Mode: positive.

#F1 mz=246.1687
59.049 ... 0.205 C3H7O+
85.028 ... 0.258 C4H5O2+
97.064 ... 0.251 C6H9O+
99.043 ... 0.549 C5H7O2+
101.059 ... 0.204 C5H9O2+
111.043 ... 0.397 C6H7O2+
113.059 ... 0.493 C6H9O2+
125.059 ... 0.298 C7H9O2+
126.054 ... 0.239 C6H8NO2+
128.070 ... 0.375 C6H10NO2+
141.054 ... 0.210
151.075 ... 0.318 C9H11O2+
153.054 ... 0.231
155.069 ... 0.203
165.090 ... 0.706 C10H13O2+
169.085 ... 0.237 C9H13O3+
171.064 ... 0.276
183.100 ... 0.906 C10H15O3+
186.111 ... 0.231 C9H16NO3+
187.096 ... 0.703 C9H15O4+
193.085 ... 0.585
200.142 ... 0.216
211.095 ... 1.000
214.105 ... 0.247
228.084 ... 0.207
228.138 ... 0.264
228.158 ... 0.194 C12H22NO3+
229.106 ... 0.698
Call: Ion formula probably C12H24NO4+. RT = 2.9 min

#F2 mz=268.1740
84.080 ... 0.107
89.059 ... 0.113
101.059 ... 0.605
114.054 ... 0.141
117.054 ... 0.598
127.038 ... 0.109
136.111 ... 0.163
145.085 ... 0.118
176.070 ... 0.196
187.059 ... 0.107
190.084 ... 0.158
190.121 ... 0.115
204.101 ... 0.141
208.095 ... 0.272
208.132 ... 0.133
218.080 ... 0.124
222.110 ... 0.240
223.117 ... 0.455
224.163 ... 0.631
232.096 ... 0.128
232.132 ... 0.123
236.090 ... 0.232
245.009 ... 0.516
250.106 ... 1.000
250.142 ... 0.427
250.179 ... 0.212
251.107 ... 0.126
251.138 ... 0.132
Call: Ion formula probably C11H26NO6+. The call may need more than this one scan. RT = 2.8 min

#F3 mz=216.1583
93.069 ... 0.328 C7H9+
95.049 ... 0.563 C6H7O+
97.064 ... 0.366 C6H9O+
98.060 ... 0.313 C5H8NO+
100.075 ... 0.297 C5H10NO+
101.059 ... 0.298 C5H9O2+
111.080 ... 0.357 C7H11O+
113.059 ... 0.491 C6H9O2+
124.039 ... 0.399
124.075 ... 0.464
125.059 ... 0.323
135.080 ... 0.409 C9H11O+
138.091 ... 0.529 C8H12NO+
139.074 ... 0.339 C8H11O2+
142.085 ... 1.000 C7H12NO2+
153.090 ... 0.645 C9H13O2+
156.064 ... 0.316
156.101 ... 0.367 C8H14NO2+
158.117 ... 0.338 C8H16NO2+
163.074 ... 0.414
166.085 ... 0.338
181.085 ... 0.731
184.059 ... 0.499
184.096 ... 0.528
198.111 ... 0.968
198.147 ... 0.296 C11H20NO2+
199.096 ... 0.877
216.157 ... 0.721 C11H22NO3+ precursor
Call: Ion formula probably C11H22NO3+. RT = 3.0 min

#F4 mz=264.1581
86.096 ... 0.015 C5H12N+
87.099 ... 0.011
99.044 ... 0.010 C5H7O2+
111.043 ... 0.048 C6H7O2+
129.054 ... 0.023 C6H9O3+
132.080 ... 0.093 C9H10N+
133.064 ... 0.012 C9H9O+
157.049 ... 0.022
162.090 ... 0.013 C10H12NO+
176.105 ... 0.012 C11H14NO+
178.085 ... 0.025 C10H12NO2+
179.093 ... 0.018 C10H13NO2+•
190.085 ... 0.011 C11H12NO2+
190.121 ... 0.022 C12H16NO+
202.121 ... 0.013 C13H16NO+
204.100 ... 0.016 C12H14NO2+
204.137 ... 0.014 C13H18NO+
218.079 ... 0.011
218.116 ... 0.035 C13H16NO2+
228.100 ... 0.011
229.070 ... 0.021
229.107 ... 0.013
232.095 ... 0.041
246.076 ... 0.014
246.110 ... 0.113
246.150 ... 0.046
246.183 ... 0.011
264.158 ... 1.000 C15H22NO3+ precursor
Call: Ion formula probably C15H22NO3+. RT = 2.7 min

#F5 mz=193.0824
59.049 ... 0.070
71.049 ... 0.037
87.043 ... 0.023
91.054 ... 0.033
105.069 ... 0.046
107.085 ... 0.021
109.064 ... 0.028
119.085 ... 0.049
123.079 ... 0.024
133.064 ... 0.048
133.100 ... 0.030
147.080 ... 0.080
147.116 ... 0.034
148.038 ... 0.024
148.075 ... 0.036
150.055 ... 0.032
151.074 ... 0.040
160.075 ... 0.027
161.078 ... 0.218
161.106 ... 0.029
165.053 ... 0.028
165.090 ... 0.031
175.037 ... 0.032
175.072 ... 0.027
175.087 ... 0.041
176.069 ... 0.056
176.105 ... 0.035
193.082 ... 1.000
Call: Ion C9H14NaO3+, likely [M+Na]+ of C9H14O3; structure open. RT = 3.0 min

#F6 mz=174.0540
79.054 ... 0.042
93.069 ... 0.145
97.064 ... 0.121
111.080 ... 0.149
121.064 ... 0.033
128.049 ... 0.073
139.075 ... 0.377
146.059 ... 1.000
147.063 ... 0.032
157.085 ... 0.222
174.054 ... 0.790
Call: [M+H]+ of C10H7NO2; a weak lead is 2-quinolinecarboxylic acid, O=C(O)c1ccc2ccccc2n1 or something close to it. RT = 2.7 min

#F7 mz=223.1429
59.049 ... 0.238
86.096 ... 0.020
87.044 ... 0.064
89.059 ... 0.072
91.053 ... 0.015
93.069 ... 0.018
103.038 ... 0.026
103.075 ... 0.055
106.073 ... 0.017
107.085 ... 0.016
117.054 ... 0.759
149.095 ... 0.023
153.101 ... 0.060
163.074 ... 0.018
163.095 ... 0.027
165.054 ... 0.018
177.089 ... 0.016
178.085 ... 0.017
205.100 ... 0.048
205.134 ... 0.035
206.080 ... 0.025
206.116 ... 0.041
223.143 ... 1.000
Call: Ion formula probably C12H19N2O2+. RT = 2.8 min

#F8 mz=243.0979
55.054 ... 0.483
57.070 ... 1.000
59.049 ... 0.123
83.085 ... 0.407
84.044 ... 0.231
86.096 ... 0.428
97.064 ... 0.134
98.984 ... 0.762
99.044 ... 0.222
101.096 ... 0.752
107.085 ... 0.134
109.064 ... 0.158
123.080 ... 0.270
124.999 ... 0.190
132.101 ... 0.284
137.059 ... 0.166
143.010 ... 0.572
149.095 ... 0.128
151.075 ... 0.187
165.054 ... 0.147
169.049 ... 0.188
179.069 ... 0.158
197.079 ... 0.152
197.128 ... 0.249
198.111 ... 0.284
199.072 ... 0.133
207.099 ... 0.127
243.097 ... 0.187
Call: Fragments with one fitting formula: 169.049 C8H9O4+, 151.075 C9H11O2+, 149.095 C10H13O+, 137.059 C8H9O2+, 132.101 C6H14NO2+, 123.080 C8H11O+, 109.064 C7H9O+, 107.085 C8H11+, 101.096 C6H13O+, 99.044 C5H7O2+, 97.064 C6H9O+, 86.096 C5H12N+, 84.044 C4H6NO+, 83.085 C6H11+, 59.049 C3H7O+, 57.070 C4H9+, 55.054 C4H7+. RT = 3.0 min

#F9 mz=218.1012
84.044 ... 0.200 C4H6NO+
95.085 ... 0.023
98.059 ... 0.168 C5H8NO+
99.043 ... 0.225 C5H7O2+
116.070 ... 0.281 C5H10NO2+
123.080 ... 0.053 C8H11O+
125.059 ... 0.037
126.054 ... 0.036
127.075 ... 0.053 C7H11O2+
137.095 ... 0.050
141.090 ... 0.040 C8H13O2+
144.065 ... 0.875 C6H10NO3+
147.079 ... 0.022
154.049 ... 0.024
155.106 ... 0.116
158.080 ... 0.200 C7H12NO3+
165.090 ... 0.204
176.091 ... 0.096 C7H14NO4+
183.101 ... 1.000
186.075 ... 0.071 C8H12NO4+
200.947 ... 0.040
Call: Ion C9H16NO5+, likely [M+H]+ of C9H15NO5; structure open. Likely class: Carboxylic acids and derivatives. RT = 2.9 min.
Chance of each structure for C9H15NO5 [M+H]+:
- dimethyl (2S)-2-acetamidopentanedioate, COC(=O)CCC(NC(C)=O)C(=O)OC 0.45
- 2-(butanoylamino)pentanedioic acid, CCCC(=O)NC(CCC(=O)O)C(=O)O 0.16
- not listed 0.39

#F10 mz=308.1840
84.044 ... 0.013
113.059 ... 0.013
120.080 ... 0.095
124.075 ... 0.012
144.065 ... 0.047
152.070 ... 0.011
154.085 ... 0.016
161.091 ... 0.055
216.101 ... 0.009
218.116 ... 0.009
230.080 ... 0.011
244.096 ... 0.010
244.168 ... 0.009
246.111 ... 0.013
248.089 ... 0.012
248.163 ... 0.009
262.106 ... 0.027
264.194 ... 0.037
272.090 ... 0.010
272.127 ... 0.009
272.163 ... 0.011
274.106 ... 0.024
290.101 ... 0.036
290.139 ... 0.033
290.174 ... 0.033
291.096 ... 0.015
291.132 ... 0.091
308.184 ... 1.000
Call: Ion formula probably C17H26NO4+. RT = 3.0 min

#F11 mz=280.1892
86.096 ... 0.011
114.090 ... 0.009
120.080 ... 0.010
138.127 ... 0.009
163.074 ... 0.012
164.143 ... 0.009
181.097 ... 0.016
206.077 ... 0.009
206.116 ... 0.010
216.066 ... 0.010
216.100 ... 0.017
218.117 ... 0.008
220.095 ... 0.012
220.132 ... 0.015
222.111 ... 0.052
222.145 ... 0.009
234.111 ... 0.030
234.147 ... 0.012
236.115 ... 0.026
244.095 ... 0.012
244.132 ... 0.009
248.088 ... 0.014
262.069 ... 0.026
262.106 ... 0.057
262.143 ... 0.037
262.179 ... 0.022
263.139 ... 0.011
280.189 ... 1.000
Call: Ion formula probably C16H26NO3+. A better scan would help confirm this. RT = 2.7 min

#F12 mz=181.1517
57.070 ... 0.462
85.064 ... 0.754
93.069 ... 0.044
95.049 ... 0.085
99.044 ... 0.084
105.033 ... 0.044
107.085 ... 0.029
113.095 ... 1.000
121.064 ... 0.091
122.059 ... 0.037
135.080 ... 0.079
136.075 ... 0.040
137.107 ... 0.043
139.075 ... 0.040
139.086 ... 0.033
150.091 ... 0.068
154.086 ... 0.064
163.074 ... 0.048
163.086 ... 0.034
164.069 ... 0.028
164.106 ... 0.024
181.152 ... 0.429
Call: Not annotated. RT = 2.9 min

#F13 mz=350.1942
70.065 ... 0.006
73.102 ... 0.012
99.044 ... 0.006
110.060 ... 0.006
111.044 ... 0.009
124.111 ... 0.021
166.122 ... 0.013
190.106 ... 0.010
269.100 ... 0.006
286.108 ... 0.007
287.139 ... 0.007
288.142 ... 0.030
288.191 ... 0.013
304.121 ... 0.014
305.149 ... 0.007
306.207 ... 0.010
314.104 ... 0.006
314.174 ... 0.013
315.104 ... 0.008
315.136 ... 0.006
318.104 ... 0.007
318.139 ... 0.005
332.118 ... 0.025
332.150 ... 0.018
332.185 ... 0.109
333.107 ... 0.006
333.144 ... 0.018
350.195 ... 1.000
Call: Ion formula probably C19H28NO5+. RT = 2.9 min

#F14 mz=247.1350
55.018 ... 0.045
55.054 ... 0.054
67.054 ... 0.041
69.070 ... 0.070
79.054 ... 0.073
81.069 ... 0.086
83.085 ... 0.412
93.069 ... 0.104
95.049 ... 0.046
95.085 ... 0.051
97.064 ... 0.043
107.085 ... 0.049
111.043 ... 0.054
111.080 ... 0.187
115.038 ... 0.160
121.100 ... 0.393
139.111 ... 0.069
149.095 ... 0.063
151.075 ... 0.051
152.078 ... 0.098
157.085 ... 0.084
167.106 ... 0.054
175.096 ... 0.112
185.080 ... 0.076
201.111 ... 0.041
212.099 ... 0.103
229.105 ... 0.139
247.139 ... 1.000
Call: Ion formula probably C11H20NO5+. The selected precursor is its M+1 isotope peak. RT = 3.1 min

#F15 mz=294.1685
70.065 ... 0.011 C4H8N+
96.080 ... 0.017 C6H10N+
104.052 ... 0.013
105.055 ... 0.009
120.080 ... 0.013 C8H10N+
147.075 ... 0.011
148.050 ... 0.010
150.077 ... 0.037
164.072 ... 0.015
165.076 ... 0.013
179.105 ... 0.031 C11H15O2+
208.132 ... 0.008 C12H18NO2+
220.131 ... 0.010 C13H18NO2+
230.152 ... 0.017 C15H20NO+
232.131 ... 0.008 C14H18NO2+
232.151 ... 0.008
234.111 ... 0.007 C13H16NO3+
248.090 ... 0.011
248.125 ... 0.012
248.164 ... 0.024 C15H22NO2+
249.123 ... 0.011
258.112 ... 0.009
262.104 ... 0.020
276.085 ... 0.023
276.122 ... 0.032
276.158 ... 0.052 C16H22NO3+
277.117 ... 0.019
294.168 ... 1.000 C16H24NO4+ precursor
Call: Composition C16H24NO4+; not identified further. A better scan would help confirm this. RT = 2.7 min

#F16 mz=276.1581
99.043 ... 0.008 C5H7O2+
101.059 ... 0.007 C5H9O2+
111.079 ... 0.008 C7H11O+
113.059 ... 0.008 C6H9O2+
114.055 ... 0.013 C5H8NO2+
121.101 ... 0.009
130.049 ... 0.008 C5H8NO3+
177.090 ... 0.009 C11H13O2+
181.085 ... 0.009 C10H13O3+
195.101 ... 0.012 C11H15O3+
202.106 ... 0.010
206.116 ... 0.009 C12H16NO2+
214.158 ... 0.007 C15H20N+
216.102 ... 0.009
216.137 ... 0.008 C14H18NO+
217.096 ... 0.007
223.095 ... 0.016
230.115 ... 0.010
230.153 ... 0.013 C15H20NO+
232.131 ... 0.015 C14H18NO2+
232.168 ... 0.008 C15H22NO+
240.137 ... 0.009 C16H18NO+
241.105 ... 0.023
244.116 ... 0.009
258.112 ... 0.015
258.148 ... 0.076 C16H20NO2+
259.113 ... 0.011
276.158 ... 1.000 C16H22NO3+ precursor
Call: Ion C16H22NO3+, likely [M+H]+ of C16H21NO3; structure open. RT = 2.9 min.
Chance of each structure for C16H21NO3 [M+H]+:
- Annotine, CC12CC34C5CCCN3CC=CC4(O)C1CC5OC2=O 0.37
- not listed 0.63

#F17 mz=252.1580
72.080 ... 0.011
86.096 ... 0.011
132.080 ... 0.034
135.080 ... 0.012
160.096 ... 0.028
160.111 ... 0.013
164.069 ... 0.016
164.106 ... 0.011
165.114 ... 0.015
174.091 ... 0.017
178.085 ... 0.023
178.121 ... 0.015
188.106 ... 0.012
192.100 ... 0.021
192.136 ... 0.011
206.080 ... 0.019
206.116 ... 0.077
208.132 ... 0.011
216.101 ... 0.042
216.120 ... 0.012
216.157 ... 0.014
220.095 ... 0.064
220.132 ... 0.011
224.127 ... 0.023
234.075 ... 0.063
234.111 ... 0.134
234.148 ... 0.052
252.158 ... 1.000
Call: Ion formula probably C14H22NO3+. RT = 2.9 min

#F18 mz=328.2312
87.043 ... 0.027
89.059 ... 0.900 C4H9O2+
133.085 ... 0.700 C6H13O3+
136.075 ... 0.023
145.049 ... 0.032
177.111 ... 0.226 C8H17O4+
184.132 ... 0.040
195.122 ... 0.059 C8H19O5+
239.148 ... 0.045 C10H23O6+
268.128 ... 0.020
283.174 ... 1.000 C12H27O7+
293.101 ... 0.031
310.130 ... 0.041
311.114 ... 0.052
Call: [M+NH4]+ of C14H30O7; best candidate, uncertain: CCOCCOCCOCCOCCOCCOCCO. Likely class: Organooxygen compounds. RT = 2.8 min.
Chance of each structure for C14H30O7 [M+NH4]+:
- CCOCCOCCOCCOCCOCCOCCO 0.62
- not listed 0.38

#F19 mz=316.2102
81.069 ... 0.017
84.080 ... 0.037 C5H10N+
85.064 ... 0.054 C5H9O+
99.044 ... 0.030
102.091 ... 0.044 C5H12NO+
115.038 ... 0.039 C5H7O3+
123.116 ... 0.036 C9H15+
144.065 ... 0.025
159.064 ... 0.159 C7H11O4+
176.091 ... 0.208 C7H14NO4+
216.122 ... 0.825 C10H18NO4+
260.147 ... 0.017
263.091 ... 0.018
281.101 ... 0.037
299.112 ... 0.023
316.212 ... 1.000 C16H30NO5+ precursor
Call: [M+H]+ of C16H29NO5; best candidate, uncertain: COC(=O)CCC(=O)OCCN1C(C)(C)CC(O)CC1(C)C. RT = 2.8 min.
Chance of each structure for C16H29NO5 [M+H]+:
- COC(=O)CCC(=O)OCCN1C(C)(C)CC(O)CC1(C)C 0.65
- C=C(CC(=O)OC)OOCCN1C(C)(C)CC(O)CC1(C)C 0.06
- COC(=O)CCC(=O)OCCN1C(C)(C)CCC(O)C1(C)C 0.03
- not listed 0.26

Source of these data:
Listed for the study as a whole: environmental samples, Synechococcus
Acquired on: Q Exactive Plus
Preparation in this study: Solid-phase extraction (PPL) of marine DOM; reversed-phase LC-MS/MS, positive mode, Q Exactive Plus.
Run details: method: positive mode MS2, Q Exactive Plus; material: marine dissolved organic matter mixed with algal extract
Dataset: DOM Inter-Laboratory-LCMS-2021-Lab030
